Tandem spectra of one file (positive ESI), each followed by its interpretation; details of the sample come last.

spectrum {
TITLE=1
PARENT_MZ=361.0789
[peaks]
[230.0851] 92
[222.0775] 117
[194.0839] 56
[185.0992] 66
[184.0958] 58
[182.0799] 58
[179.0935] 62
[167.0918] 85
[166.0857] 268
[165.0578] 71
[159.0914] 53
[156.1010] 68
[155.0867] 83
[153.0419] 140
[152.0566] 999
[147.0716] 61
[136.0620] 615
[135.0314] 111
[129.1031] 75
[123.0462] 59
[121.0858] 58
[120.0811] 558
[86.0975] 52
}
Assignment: Small ions: 159.0914 C10H11N2+, 155.0867 C12H11+, 129.1031 C6H13N2O+, 120.0811 C8H10N+, 86.0975 C5H12N+. Retention time: 29 s.

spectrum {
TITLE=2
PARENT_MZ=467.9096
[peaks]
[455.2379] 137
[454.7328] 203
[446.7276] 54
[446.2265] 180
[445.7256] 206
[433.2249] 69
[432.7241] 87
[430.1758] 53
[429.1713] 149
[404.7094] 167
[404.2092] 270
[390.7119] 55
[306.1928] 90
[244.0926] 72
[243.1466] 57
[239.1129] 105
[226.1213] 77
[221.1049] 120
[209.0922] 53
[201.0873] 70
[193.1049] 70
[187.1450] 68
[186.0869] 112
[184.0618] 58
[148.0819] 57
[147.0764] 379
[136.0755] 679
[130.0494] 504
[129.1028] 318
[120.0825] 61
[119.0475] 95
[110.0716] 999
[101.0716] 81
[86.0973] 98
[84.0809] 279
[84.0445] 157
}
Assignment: Small ions: 147.0764 C5H11N2O3+, 130.0494 C5H8NO3+, 129.1028 C6H13N2O+, 101.0716 C4H9N2O+, 86.0973 C5H12N+, 84.0809 C5H10N+, 84.0445 C4H6NO+. Retention time: 195 s.

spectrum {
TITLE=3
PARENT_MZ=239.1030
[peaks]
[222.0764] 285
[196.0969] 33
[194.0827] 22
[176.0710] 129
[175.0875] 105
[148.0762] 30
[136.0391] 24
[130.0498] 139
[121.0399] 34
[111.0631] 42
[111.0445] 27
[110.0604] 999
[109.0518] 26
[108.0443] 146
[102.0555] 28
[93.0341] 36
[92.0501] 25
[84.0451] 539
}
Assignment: [M+H]+ of C11H14N2O4; a weak lead is gamma-Glutaminyl-4-hydroxybenzene, NC(CCC(=O)Nc1ccc(O)cc1)C(=O)O or something close to it. Class: Carboxylic acids and derivatives. Retention time: 21 s.
Possible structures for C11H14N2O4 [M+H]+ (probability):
0.42 gamma-Glutaminyl-4-hydroxybenzene, NC(CCC(=O)Nc1ccc(O)cc1)C(=O)O
0.07 2-amino-5-(2-hydroxyanilino)-5-oxopentanoic acid, NC(CCC(=O)Nc1ccccc1O)C(=O)O
0.51 not listed
Assigned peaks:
m/z 84.0451 C4H6NO+ (loss of C7H9NO3)
m/z 108.0443 C6H6NO+ (loss of C5H9NO3)
m/z 110.0604 C6H8NO+ (loss of C5H7NO3)
m/z 130.0498 C5H8NO3+ (loss of C6H7NO)
m/z 175.0875 C10H11N2O+ (loss of CH2O2 + H2O)
m/z 176.0710 C10H10NO2+ (loss of CH5NO2)
m/z 222.0764 C11H12NO4+ (loss of NH3)

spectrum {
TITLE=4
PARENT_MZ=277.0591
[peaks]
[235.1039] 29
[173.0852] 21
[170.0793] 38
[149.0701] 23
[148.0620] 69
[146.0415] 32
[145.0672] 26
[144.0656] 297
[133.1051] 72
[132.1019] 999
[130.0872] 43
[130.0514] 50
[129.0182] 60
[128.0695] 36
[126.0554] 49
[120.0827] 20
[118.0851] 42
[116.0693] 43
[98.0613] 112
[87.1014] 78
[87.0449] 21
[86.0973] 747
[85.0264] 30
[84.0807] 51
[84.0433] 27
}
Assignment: Composition C11H14KN2O4+; not identified further. This ion alone may not settle the call. Retention time: 24 s.

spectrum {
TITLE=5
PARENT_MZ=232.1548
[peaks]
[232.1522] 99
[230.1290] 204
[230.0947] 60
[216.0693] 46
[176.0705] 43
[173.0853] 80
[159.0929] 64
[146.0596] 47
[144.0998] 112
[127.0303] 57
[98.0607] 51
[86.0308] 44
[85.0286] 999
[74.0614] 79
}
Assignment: Best ion formula, uncertain: C11H22NO4+. The call may need more than this one scan. Retention time: 39 s.
Assigned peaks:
m/z 85.0286 C4H5O2+ (loss of C7H17NO2)
m/z 98.0607 C5H8NO+ (loss of C6H14O3)
m/z 232.1522 C11H22NO4+ precursor

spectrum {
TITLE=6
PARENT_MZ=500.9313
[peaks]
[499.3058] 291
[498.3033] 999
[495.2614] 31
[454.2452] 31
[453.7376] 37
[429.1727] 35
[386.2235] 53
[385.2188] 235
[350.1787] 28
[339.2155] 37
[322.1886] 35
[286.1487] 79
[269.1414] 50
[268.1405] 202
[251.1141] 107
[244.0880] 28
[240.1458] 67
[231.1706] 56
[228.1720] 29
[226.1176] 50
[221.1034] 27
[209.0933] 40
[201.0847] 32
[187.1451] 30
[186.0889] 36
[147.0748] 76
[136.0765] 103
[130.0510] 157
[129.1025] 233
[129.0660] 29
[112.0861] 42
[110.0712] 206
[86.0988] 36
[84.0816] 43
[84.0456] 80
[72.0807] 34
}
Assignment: Small ions: 136.0765 C8H10NO+, 130.0510 C5H8NO3+, 110.0712 C5H8N3+. Retention time: 199 s.

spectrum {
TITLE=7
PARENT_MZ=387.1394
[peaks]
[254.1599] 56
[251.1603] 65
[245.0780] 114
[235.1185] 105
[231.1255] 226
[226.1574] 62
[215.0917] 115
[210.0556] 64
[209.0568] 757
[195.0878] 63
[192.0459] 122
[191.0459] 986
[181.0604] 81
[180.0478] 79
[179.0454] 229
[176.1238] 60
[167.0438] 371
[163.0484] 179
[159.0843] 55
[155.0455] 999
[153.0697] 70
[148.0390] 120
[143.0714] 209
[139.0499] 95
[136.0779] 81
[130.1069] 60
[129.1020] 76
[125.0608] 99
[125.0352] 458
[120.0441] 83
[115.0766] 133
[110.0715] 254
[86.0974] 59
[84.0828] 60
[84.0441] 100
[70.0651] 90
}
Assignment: Small ions: 143.0714 C7H11O3+, 139.0499 C6H7N2O2+, 125.0608 C7H9O2+, 86.0974 C5H12N+, 84.0441 C4H6NO+, 70.0651 C4H8N+. Retention time: 179 s.

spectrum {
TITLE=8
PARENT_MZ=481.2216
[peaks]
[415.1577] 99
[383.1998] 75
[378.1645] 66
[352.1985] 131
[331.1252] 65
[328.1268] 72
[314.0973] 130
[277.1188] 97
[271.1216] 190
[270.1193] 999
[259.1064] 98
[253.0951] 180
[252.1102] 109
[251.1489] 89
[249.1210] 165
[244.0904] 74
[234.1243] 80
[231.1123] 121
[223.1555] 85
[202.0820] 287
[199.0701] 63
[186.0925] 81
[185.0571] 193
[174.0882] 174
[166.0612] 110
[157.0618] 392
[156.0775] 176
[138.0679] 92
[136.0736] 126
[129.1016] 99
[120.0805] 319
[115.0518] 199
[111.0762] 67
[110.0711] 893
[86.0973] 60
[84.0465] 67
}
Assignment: Small ions: 120.0805 C8H10N+, 110.0711 C5H8N3+, 86.0973 C5H12N+. Retention time: 198 s.

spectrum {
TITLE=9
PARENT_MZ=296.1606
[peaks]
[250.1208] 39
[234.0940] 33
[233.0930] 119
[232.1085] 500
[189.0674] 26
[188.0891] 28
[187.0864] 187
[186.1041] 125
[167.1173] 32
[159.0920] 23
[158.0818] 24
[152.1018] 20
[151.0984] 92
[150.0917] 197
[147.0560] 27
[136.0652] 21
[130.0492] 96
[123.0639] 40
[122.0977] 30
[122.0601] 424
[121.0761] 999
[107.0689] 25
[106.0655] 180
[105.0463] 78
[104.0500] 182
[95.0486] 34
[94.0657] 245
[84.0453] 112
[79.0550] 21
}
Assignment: Small ions: 121.0761 C7H9N2+, 106.0655 C7H8N+, 104.0500 C7H6N+, 94.0657 C6H8N+, 84.0453 C4H6NO+. Formula candidates: C14H22N3O4+, score 0.49. Retention time: 105 s.

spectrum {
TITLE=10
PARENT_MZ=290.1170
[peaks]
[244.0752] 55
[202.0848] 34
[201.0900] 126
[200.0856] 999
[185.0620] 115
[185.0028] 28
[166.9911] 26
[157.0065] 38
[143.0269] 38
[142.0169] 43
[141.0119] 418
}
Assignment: Formula candidates: C11H20N3O4S+, score 0.35. Retention time: 24 s.

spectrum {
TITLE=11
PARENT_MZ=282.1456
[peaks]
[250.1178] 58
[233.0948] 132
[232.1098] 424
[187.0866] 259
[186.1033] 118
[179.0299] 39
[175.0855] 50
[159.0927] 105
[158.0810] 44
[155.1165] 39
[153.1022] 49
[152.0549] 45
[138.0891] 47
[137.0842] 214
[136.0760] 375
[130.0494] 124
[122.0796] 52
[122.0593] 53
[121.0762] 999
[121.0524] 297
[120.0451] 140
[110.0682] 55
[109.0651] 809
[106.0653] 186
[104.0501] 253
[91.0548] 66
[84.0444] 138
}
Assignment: Small ions: 130.0494 C5H8NO3+, 121.0762 C7H9N2+, 106.0653 C7H8N+, 104.0501 C7H6N+, 91.0548 C7H7+, 84.0444 C4H6NO+. Formula candidates: C13H20N3O4+, score 0.42. Retention time: 46 s.

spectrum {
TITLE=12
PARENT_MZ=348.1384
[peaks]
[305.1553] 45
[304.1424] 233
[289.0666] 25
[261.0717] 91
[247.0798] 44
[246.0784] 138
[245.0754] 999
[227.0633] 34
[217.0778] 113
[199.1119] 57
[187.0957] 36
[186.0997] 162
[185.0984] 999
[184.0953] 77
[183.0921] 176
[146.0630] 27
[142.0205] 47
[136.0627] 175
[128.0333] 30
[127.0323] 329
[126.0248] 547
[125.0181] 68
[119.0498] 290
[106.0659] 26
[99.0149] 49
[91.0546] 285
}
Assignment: Formula candidates: C17H22N3O3S+, score 0.68. The first would be C17H21N3O3S as [M+H]+. Under C17H22N3O3S+: peaks explained: 245.0754 C13H13N2OS+, 199.1119 C14H15O+, 183.0921 C12H11N2+, 127.0323 C5H7N2S+, 119.0498 C8H7O+, 91.0546 C7H7+. Retention time: 85 s.

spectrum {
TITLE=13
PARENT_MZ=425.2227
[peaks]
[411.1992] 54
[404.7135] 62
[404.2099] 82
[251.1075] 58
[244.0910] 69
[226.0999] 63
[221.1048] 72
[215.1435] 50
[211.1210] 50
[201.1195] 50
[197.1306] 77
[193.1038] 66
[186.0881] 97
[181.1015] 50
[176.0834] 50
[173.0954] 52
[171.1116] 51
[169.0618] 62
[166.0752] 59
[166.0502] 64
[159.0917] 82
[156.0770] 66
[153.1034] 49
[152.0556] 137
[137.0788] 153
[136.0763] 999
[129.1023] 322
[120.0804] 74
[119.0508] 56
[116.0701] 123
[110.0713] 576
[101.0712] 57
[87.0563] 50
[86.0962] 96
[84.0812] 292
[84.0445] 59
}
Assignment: Small ions: 159.0917 C10H11N2+, 136.0763 C8H10NO+, 120.0804 C8H10N+, 116.0701 C5H10NO2+, 110.0713 C5H8N3+, 101.0712 C4H9N2O+, 86.0962 C5H12N+, 84.0812 C5H10N+, 84.0445 C4H6NO+. Retention time: 199 s.

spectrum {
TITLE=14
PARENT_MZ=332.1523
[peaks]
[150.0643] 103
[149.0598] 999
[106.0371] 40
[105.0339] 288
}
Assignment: Likely Diethylene glycol dibenzoate, O=C(OCCOCCOC(=O)c1ccccc1)c1ccccc1 or a close isomer (C18H18O5, [M+NH4]+). Class: Benzene and substituted derivatives. Retention time: 149 s.
Possible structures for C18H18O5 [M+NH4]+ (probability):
0.49 Diethylene glycol dibenzoate, O=C(OCCOCCOC(=O)c1ccccc1)c1ccccc1
0.51 not listed
Assigned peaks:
m/z 105.0339 C7H5O+
m/z 149.0598 C9H9O2+ (loss of C9H13NO3)

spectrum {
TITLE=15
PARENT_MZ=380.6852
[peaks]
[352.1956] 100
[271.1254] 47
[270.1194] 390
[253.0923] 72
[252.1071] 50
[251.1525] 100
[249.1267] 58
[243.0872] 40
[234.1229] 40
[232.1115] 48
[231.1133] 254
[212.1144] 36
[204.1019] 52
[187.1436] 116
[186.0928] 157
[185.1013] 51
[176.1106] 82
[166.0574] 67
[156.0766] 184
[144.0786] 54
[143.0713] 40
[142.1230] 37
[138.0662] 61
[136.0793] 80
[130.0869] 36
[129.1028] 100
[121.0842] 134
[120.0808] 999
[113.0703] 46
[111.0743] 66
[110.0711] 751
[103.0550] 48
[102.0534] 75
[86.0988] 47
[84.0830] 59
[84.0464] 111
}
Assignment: Small ions: 156.0766 C6H10N3O2+, 129.1028 C6H13N2O+, 120.0808 C8H10N+, 110.0711 C5H8N3+. Retention time: 191 s.

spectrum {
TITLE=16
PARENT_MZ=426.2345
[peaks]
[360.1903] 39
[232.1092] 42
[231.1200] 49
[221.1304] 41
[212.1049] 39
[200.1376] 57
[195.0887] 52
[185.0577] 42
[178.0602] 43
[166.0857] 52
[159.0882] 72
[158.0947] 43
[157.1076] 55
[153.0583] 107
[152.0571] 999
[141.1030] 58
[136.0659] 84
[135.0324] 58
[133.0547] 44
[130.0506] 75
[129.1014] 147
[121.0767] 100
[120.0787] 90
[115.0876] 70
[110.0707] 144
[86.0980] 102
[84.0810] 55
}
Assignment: Small ions: 141.1030 C7H13N2O+, 130.0506 C5H8NO3+, 115.0876 C5H11N2O+, 110.0707 C5H8N3+, 84.0810 C5H10N+. Retention time: 196 s.

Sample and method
Source given for the study: food metagenome
Mass spectrometer: maXis
Preparation in this study: Standard ethanol extraction; C18 reversed-phase UHPLC; Bruker maXis Impact Q-TOF, positive polarity LC-MS/MS.
Run details: extract: ethanol; method: C18 RP-UHPLC, positive mode, maXis Impact; material: mushroom; treatment: cooked
Title: GFOP - Food - Plate12 fruit vegetable
Keywords: Global FoodOmics, food, fruit, vegetable, GFOP, metabolome
MassIVE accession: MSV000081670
